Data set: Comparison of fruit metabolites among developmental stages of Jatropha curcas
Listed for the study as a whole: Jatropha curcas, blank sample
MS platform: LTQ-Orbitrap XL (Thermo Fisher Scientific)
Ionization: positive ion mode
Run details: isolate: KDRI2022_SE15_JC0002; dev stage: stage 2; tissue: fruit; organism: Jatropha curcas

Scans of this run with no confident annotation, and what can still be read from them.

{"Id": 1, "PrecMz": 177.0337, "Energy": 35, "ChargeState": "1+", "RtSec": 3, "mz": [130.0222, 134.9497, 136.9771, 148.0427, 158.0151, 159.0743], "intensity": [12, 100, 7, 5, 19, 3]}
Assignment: Reads as inorganic or metal-containing ion. This scan alone may not settle the call. (p = 0.78)

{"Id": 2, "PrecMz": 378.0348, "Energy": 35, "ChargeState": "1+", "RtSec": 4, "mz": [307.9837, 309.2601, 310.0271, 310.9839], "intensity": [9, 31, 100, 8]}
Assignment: Reads as inorganic or metal-containing ion. This scan alone may not settle the call. (p = 0.78)

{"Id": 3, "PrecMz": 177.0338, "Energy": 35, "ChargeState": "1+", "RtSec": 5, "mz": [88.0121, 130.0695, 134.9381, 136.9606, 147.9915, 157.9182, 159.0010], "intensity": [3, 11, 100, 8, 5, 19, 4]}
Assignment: Reads as inorganic or metal-containing ion. This scan alone may not settle the call. (p = 0.78)

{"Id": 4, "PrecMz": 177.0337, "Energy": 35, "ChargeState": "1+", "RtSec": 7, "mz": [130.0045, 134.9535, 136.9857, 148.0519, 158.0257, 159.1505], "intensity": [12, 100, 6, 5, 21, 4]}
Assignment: Reads as inorganic or metal-containing ion. This scan alone may not settle the call. (p = 0.78)

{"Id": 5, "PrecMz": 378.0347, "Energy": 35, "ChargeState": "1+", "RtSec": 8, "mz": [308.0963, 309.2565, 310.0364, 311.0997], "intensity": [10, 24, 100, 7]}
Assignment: Reads as inorganic or metal-containing ion. This scan alone may not settle the call. (p = 0.78)

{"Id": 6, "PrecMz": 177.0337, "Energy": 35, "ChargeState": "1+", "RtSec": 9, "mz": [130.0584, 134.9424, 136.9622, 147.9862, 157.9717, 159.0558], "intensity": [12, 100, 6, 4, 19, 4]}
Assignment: Reads as inorganic or metal-containing ion. (p = 0.80)

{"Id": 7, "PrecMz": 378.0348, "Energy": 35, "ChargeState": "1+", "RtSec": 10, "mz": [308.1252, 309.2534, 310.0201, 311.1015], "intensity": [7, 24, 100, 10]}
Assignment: Reads as inorganic or metal-containing ion. This scan alone may not settle the call. (p = 0.78)

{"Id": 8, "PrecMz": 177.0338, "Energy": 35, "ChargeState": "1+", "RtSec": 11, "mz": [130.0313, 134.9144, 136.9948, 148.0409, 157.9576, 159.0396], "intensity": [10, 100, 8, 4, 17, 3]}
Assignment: Reads as inorganic or metal-containing ion. This scan alone may not settle the call. (p = 0.78)

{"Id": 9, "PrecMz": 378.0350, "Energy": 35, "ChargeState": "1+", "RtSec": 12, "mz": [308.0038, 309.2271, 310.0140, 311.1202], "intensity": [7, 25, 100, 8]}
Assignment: Reads as inorganic or metal-containing ion. This scan alone may not settle the call. (p = 0.78)

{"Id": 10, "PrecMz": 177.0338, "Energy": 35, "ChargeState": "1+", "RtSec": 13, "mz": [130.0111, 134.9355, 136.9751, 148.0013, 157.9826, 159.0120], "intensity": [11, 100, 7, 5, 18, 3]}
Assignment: Reads as inorganic or metal-containing ion. This scan alone may not settle the call. (p = 0.78)

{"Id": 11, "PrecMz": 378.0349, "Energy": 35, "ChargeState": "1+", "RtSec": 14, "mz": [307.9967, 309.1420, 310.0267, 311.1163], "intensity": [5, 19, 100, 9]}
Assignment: Reads as inorganic or metal-containing ion. This scan alone may not settle the call. (p = 0.78)

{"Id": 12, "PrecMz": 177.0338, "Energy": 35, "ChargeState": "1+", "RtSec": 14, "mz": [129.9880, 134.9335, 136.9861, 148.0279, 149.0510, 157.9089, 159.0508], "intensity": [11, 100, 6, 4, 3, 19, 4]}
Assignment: Reads as inorganic or metal-containing ion. This scan alone may not settle the call. (p = 0.78)

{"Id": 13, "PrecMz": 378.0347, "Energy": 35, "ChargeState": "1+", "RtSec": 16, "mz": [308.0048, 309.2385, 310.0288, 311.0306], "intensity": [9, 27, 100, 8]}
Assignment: Reads as inorganic or metal-containing ion. This scan alone may not settle the call. (p = 0.78)

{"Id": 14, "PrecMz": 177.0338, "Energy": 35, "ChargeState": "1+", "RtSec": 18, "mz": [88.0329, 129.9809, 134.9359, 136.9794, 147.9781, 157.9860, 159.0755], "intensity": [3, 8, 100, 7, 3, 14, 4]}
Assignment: Reads as inorganic or metal-containing ion. This scan alone may not settle the call. (p = 0.78)

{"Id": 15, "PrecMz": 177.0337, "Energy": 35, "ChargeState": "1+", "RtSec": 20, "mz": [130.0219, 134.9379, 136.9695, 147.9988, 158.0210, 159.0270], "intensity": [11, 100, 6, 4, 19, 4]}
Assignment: Reads as inorganic or metal-containing ion. This scan alone may not settle the call. (p = 0.78)

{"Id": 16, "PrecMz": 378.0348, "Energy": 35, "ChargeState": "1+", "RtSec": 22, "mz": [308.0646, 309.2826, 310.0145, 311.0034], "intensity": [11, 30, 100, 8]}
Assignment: Reads as inorganic or metal-containing ion. This scan alone may not settle the call. (p = 0.78)

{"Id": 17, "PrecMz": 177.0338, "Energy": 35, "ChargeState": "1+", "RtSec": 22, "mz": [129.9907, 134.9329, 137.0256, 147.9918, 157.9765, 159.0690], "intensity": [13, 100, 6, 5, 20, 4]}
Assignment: Reads as inorganic or metal-containing ion. This scan alone may not settle the call. (p = 0.78)

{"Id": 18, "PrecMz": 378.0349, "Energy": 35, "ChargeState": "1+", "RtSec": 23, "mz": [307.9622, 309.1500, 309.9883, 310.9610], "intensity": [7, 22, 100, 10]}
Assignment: Reads as inorganic or metal-containing ion. This scan alone may not settle the call. (p = 0.78)

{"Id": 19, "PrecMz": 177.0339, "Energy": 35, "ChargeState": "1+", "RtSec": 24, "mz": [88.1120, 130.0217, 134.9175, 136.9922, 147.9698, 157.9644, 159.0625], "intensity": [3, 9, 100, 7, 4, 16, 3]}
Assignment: Reads as inorganic or metal-containing ion. (p = 0.80)
